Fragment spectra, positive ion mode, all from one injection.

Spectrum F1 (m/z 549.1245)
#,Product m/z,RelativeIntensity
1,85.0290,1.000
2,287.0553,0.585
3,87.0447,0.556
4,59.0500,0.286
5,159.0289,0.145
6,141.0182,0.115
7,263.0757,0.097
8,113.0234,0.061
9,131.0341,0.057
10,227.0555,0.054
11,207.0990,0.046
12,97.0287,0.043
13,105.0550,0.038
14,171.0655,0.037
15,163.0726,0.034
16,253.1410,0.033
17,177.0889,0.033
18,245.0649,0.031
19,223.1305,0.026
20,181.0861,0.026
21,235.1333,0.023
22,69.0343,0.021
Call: Ion formula probably C25H25O14+. Observed at 5.4 min.
Possible structures for C25H24O14 [M+H]+ (probability): O=C(O)CC(=O)COCC1OC(Oc2c(-c3ccc(O)cc3)oc3cc(O)cc(O)c3c2=O)C(O)C(O)C1O (0.10) | something else (0.90)
Fragment ions: 59.0500: C3H7O+ | 85.0290: C4H5O2+ | 87.0447: C4H7O2+ | 97.0287: C5H5O2+ | 113.0234: C5H5O3+ | 131.0341: C5H7O4+ | 141.0182: C6H5O4+ | 159.0289: C6H7O5+ | 227.0555: C10H11O6+ | 263.0757: C10H15O8+ | 287.0553: C15H11O6+

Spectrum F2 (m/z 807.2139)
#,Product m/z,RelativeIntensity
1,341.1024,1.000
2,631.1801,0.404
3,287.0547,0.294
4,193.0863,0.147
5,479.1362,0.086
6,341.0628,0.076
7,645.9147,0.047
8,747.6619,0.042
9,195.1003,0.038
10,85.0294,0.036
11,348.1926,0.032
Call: Ion formula probably C40H39O18+. Observed at 5.5 min.
Fragment ions: 193.0863: C11H13O3+ | 287.0547: C15H11O6+ | 341.1024: C19H17O6+ | 479.1362: C26H23O9+ | 631.1801: C34H31O12+

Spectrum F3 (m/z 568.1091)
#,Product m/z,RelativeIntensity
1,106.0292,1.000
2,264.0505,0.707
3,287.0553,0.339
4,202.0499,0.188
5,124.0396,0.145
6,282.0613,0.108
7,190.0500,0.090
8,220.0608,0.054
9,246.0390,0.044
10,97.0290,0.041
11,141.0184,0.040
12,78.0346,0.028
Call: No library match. Ranked ion formulas (unconfirmed): C27H22NO13+, score 0.81. Top candidate: [M+NH4]+ of C27H18O13. If C27H22NO13+: main product ions: 287.0553 C15H11O6+, 282.0613 C12H12NO7+, 264.0505 C12H10NO6+, 246.0390 C12H8NO5+, 220.0608 C11H10NO4+, 202.0499 C11H8NO3+, 190.0500 C10H8NO3+, 141.0184 C6H5O4+, 97.0290 C5H5O2+. Observed at 5.3 min.

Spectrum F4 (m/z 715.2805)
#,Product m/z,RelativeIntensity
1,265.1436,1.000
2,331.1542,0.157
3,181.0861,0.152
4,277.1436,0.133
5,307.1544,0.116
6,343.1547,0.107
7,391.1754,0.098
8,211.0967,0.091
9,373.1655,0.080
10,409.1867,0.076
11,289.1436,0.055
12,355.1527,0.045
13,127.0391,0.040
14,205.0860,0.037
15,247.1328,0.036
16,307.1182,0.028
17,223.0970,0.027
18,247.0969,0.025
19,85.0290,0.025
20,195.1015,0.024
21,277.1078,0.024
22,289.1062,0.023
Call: Ion formula probably C33H47O17+. Observed at 5.3 min.
Fragment ions: 127.0391: C6H7O3+ | 181.0861: C10H13O3+ | 211.0967: C11H15O4+ | 265.1436: C15H21O4+ | 277.1436: C16H21O4+ | 289.1436: C17H21O4+ | 307.1544: C17H23O5+ | 331.1542: C19H23O5+ | 343.1547: C20H23O5+ | 355.1527: C21H23O5+ | 373.1655: C21H25O6+ | 391.1754: C21H27O7+ | 409.1867: C21H29O8+

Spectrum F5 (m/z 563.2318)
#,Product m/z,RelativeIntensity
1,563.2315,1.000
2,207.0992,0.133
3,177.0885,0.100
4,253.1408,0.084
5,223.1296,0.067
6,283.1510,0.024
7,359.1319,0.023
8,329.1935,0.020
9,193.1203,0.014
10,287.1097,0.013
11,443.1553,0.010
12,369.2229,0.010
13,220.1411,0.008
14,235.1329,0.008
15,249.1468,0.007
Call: Likely formula C23H40O14 ([M+Na]+, ion C23H40NaO14+). This ion alone may not settle the call. Observed at 5.4 min.
Fragment ions: 177.0885: C9H14NaO2+ | 193.1203: C10H18NaO2+ | 207.0992: C10H16NaO3+ | 223.1296: C11H20NaO3+ | 235.1329: C14H19O3+ | 249.1468: C13H22NaO3+ | 253.1408: C12H22NaO4+ | 283.1510: C13H24NaO5+ | 287.1097: C11H20NaO7+ | 329.1935: C15H30NaO6+ | 359.1319: C14H24NaO9+ | 443.1553: C20H27O11+ | 563.2315: C23H40NaO14+ precursor

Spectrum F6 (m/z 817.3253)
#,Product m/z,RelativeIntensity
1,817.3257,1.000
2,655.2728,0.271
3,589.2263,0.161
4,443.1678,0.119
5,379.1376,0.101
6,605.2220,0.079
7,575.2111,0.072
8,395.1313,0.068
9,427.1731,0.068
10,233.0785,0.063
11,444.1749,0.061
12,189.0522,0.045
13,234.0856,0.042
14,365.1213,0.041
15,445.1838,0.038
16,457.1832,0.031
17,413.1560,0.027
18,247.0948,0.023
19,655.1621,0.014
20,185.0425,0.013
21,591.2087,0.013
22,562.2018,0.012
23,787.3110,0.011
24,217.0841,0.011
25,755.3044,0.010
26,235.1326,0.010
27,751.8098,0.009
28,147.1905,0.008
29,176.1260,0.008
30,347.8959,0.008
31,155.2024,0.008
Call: Ion formula probably C39H54NaO17+. A better scan would help confirm this. Observed at 5.3 min.
Fragment ions: 185.0425: C6H10NaO5+ | 189.0522: C9H10NaO3+ | 233.0785: C11H14NaO4+ | 234.0856: C11H15NaO4+• | 247.0948: C12H16NaO4+ | 365.1213: C16H22NaO8+ | 395.1313: C17H24NaO9+ | 427.1731: C22H28NaO7+ | 443.1678: C22H28NaO8+ | 444.1749: C22H29NaO8+• | 457.1832: C23H30NaO8+ | 591.2087: C29H35O13+ | 655.2728: C33H44NaO12+ | 817.3257: C39H54NaO17+ precursor

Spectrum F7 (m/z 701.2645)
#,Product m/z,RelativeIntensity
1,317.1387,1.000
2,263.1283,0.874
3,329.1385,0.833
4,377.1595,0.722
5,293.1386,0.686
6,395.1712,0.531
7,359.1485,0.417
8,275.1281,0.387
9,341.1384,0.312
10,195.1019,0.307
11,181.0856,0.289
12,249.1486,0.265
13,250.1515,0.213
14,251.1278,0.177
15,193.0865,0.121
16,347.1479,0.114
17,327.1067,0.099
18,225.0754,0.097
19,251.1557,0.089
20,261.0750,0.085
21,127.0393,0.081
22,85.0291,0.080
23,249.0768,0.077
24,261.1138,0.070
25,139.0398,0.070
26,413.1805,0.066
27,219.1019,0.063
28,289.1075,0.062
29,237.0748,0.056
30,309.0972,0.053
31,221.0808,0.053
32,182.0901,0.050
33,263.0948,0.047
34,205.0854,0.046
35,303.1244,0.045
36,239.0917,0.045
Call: Ion formula probably C32H45O17+. Observed at 5.4 min.
Fragment ions: 85.0291: C4H5O2+ | 127.0393: C6H7O3+ | 139.0398: C7H7O3+ | 181.0856: C10H13O3+ | 193.0865: C11H13O3+ | 195.1019: C11H15O3+ | 205.0854: C12H13O3+ | 219.1019: C13H15O3+ | 221.0808: C12H13O4+ | 225.0754: C11H13O5+ | 237.0748: C12H13O5+ | 239.0917: C12H15O5+ | 249.0768: C13H13O5+ | 249.1486: C15H21O3+ | 251.1278: C14H19O4+ | 261.0750: C14H13O5+ | 261.1138: C15H17O4+ | 263.1283: C15H19O4+ | 275.1281: C16H19O4+ | 289.1075: C16H17O5+ | 293.1386: C16H21O5+ | 303.1244: C17H19O5+ | 309.0972: C15H17O7+ | 317.1387: C18H21O5+ | 327.1067: C15H19O8+ | 329.1385: C19H21O5+ | 341.1384: C20H21O5+ | 347.1479: C19H23O6+ | 359.1485: C20H23O6+ | 377.1595: C20H25O7+ | 395.1712: C20H27O8+ | 413.1805: C20H29O9+

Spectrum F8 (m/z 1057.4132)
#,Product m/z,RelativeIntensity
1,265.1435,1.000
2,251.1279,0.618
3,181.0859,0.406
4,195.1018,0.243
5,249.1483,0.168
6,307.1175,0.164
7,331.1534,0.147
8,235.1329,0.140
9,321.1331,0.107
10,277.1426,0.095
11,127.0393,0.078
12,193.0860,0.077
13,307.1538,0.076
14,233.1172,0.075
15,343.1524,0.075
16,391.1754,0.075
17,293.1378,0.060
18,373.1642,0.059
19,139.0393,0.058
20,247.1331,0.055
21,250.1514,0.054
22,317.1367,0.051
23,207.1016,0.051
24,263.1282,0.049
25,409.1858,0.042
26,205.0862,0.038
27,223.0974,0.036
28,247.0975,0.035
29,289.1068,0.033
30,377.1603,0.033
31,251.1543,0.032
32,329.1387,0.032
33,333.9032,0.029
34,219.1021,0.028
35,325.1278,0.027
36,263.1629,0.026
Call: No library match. No confident formula. Low-mass fragments fit 139.0393 C7H7O3+, 127.0393 C6H7O3+. Observed at 5.4 min.

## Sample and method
Sample origin: Melaleuca alternifolia
Acquired on: Orbitrap Fusion
Setting: botanical garden, adult live plants
Material: leaf
Project: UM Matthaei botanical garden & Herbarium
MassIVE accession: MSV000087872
